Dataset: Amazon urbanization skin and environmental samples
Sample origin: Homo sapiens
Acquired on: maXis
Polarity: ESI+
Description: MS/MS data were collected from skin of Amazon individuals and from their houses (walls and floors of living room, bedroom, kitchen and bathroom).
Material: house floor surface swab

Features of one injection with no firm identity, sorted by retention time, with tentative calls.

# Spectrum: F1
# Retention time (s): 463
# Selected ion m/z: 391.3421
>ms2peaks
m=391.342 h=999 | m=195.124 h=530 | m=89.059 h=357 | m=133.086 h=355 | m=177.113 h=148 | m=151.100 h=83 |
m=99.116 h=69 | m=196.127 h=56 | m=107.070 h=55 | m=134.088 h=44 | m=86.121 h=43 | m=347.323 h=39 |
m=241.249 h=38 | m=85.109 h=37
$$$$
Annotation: C22H47O5+; most likely C22H46O5 as [M+H]+. No structure assigned. A better scan would help confirm this.
Annotated peaks: m/z 99.116 C7H15+; m/z 107.070 C4H11O3+; m/z 195.124 C8H19O5+; m/z 391.342 C22H47O5+ precursor
Possible structures for C22H46O5 [M+H]+ (probability): 23% 2-[2-[2-(2-tetradecoxyethoxy)ethoxy]ethoxy]ethanol, CCCCCCCCCCCCCCOCCOCCOCCOCCO; 10% 1-[2-[2-[2-(2-hexoxyethoxy)ethoxy]ethoxy]ethoxy]octane, CCCCCCCCOCCOCCOCCOCCOCCCCCC; 3% 1-[2-[2-[2-(2-heptoxyethoxy)ethoxy]ethoxy]ethoxy]heptane, CCCCCCCOCCOCCOCCOCCOCCCCCCC; 3% 2-[2-(2-methoxy-3-tetradecoxypropoxy)ethoxy]ethanol, CCCCCCCCCCCCCCOCC(COCCOCCO)OC; 3% 2-[2-[2-(2-tetradecan-6-yloxyethoxy)ethoxy]ethoxy]ethanol, CCCCCCCCC(CCCCC)OCCOCCOCCOCCO; 58% none of these

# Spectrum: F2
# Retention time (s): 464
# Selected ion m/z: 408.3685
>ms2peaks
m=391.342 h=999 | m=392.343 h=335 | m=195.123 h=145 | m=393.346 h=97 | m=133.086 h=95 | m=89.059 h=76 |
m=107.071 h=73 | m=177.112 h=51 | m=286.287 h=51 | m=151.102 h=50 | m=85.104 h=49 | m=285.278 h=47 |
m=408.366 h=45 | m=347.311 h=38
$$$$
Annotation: Tentatively 2-[2-[2-(2-tetradecoxyethoxy)ethoxy]ethoxy]ethanol, CCCCCCCCCCCCCCOCCOCCOCCOCCO or a related isomer (C22H46O5, [M+NH4]+).
Annotated peaks: m/z 107.071 C4H11O3+; m/z 195.123 C8H19O5+; m/z 391.342 C22H47O5+ (NH3 lost); m/z 408.366 C22H50NO5+ precursor
Possible structures for C22H46O5 [M+NH4]+ (probability): 60% 2-[2-[2-(2-tetradecoxyethoxy)ethoxy]ethoxy]ethanol, CCCCCCCCCCCCCCOCCOCCOCCOCCO; 40% none of these

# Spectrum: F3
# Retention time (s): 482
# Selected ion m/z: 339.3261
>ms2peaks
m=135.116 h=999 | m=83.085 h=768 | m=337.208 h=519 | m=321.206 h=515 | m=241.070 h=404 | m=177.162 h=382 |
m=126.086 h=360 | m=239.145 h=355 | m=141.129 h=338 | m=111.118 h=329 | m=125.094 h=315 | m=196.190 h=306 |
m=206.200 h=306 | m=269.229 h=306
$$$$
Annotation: Tentatively the lipid FA 22:1 (C22H42O2, [M+H]+). Some main peaks are unassigned, so the spectrum may be mixed.

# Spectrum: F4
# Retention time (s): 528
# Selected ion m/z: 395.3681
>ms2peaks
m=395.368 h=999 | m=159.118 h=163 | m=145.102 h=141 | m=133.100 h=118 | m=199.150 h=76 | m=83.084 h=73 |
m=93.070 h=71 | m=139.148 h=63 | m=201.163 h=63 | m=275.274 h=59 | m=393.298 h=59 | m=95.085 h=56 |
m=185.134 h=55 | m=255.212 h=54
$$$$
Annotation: Ion formula probably C29H47+. Likely class: Steroids and steroid derivatives.
Annotated peaks: m/z 93.070 C7H9+; m/z 95.085 C7H11+; m/z 133.100 C10H13+; m/z 139.148 C10H19+; m/z 145.102 C11H13+; m/z 159.118 C12H15+; m/z 201.163 C15H21+; m/z 255.212 C19H27+; m/z 275.274 C20H35+; m/z 395.368 C29H47+ precursor
Possible structures (probability): 13% Ikshusterol, CCC(CCC(C)C1CCC2C3C(O)C=C4CC(O)CCC4(C)C3CCC12C)C(C)C as [M+H-2H2O]+; 8% CCC(C=CC(C)C1CCC2C3CCC4=CC=CCC4(C)C3CCC12C)C(C)C as [M+H]+; 6% CCC(CCC(C)C1CCC2C3C=CC4=CC=CCC4(C)C3CCC12C)C(C)C as [M+H]+; 4% CCC(C=CC(C)C1CCC2C3CC=C4C=CCCC4(C)C3CCC12C)C(C)C as [M+H]+; 69% none of these

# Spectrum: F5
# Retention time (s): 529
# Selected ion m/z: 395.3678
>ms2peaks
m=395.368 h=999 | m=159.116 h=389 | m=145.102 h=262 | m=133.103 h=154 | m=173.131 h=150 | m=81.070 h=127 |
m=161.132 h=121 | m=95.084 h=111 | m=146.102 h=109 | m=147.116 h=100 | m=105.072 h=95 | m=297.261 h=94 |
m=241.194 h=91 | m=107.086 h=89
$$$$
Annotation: Ion formula probably C29H47+.

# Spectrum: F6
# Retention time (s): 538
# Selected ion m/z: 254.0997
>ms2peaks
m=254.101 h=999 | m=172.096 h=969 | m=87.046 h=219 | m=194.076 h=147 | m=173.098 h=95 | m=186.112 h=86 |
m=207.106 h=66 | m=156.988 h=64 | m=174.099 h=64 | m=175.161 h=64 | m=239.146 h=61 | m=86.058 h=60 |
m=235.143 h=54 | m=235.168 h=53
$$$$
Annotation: C10H17NNaO5+; most likely C10H17NO5 as [M+Na]+. No structure assigned. A better scan would help confirm this.
Annotated peaks: m/z 172.096 C8H14NO3+ (C2H3NaO2 lost); m/z 186.112 C9H16NO3+ (CHNaO2 lost); m/z 254.101 C10H17NNaO5+ precursor
Possible structures for C10H17NO5 [M+Na]+ (probability): 30% 2-[acetyl(2-acetyloxyethyl)amino]ethyl acetate, CC(=O)OCCN(CCOC(C)=O)C(C)=O; 3% (2-acetamido-3-acetyloxybutyl) acetate, CC(=O)NC(COC(C)=O)C(C)OC(C)=O; 67% none of these

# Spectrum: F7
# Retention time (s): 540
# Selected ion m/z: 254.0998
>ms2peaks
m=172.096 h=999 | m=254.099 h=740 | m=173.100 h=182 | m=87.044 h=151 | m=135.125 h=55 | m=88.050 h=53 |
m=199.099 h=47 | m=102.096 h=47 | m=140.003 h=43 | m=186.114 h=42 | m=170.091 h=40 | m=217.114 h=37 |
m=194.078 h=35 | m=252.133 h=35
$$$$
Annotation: Ion formula probably C10H17NNaO5+. Another ion of the same compound would help confirm this.
Annotated peaks: m/z 87.044 C4H7O2+; m/z 172.096 C8H14NO3+ (C2H3NaO2 lost); m/z 254.099 C10H17NNaO5+ precursor

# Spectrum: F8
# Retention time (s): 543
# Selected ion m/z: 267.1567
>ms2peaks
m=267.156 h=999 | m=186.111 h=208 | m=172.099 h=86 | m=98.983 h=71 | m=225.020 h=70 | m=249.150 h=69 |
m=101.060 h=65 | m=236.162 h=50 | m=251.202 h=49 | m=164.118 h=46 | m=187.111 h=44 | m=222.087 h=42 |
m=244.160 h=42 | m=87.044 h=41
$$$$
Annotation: Small ions: 101.060 C5H9O2+, 87.044 C4H7O2+.

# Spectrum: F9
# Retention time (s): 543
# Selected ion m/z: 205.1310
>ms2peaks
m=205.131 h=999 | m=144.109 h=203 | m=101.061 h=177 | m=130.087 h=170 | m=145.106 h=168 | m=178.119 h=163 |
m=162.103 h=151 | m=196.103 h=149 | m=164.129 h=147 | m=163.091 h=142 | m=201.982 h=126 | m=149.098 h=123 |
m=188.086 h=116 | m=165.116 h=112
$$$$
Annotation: Ion formula probably C10H18N2NaO+. This spectrum alone may not be enough to confirm it.

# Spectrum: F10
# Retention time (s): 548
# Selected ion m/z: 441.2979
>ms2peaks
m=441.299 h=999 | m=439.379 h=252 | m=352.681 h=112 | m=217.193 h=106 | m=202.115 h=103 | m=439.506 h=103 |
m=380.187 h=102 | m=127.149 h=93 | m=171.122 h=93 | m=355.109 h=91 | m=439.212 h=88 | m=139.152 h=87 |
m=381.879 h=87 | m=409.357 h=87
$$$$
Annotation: Ion formula C26H42NaO4+; adduct and structure open. Another ion of the same compound would help confirm this.

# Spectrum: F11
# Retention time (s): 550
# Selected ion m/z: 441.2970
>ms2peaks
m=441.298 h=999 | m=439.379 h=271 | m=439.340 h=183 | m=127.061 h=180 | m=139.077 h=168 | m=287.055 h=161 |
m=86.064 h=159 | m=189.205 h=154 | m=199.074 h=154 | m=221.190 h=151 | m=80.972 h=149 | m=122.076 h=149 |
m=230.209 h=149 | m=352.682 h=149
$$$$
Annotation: Ion formula probably C26H42NaO4+. Another ion of the same compound would help confirm this. Some main peaks are unassigned, so the spectrum may be mixed.

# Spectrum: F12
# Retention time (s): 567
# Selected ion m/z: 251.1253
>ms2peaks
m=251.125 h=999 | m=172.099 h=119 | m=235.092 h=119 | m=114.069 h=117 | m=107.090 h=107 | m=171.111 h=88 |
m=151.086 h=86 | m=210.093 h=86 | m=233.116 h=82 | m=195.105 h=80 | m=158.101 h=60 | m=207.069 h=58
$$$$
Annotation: Ion formula probably C12H20NaO4+.

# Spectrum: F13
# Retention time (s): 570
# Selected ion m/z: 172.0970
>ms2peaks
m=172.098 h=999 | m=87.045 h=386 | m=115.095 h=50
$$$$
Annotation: Ion formula probably C8H14NO3+.
Annotated peaks: m/z 87.045 C4H7O2+ (C4H7NO lost); m/z 172.098 C8H14NO3+ precursor

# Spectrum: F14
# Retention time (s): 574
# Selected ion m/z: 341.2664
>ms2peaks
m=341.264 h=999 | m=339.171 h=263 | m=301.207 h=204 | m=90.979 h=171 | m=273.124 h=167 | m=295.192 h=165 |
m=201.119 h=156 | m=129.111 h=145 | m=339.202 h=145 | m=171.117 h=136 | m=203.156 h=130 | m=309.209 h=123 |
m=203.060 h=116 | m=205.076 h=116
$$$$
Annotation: Unknown.

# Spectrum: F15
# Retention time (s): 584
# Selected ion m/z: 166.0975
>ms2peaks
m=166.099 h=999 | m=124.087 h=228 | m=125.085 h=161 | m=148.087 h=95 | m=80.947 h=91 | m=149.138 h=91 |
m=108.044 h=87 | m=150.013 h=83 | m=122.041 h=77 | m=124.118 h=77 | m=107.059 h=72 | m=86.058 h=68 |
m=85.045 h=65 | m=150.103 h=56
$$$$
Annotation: Losses from the precursor: H2O to 148.087, C2H2O to 124.087.
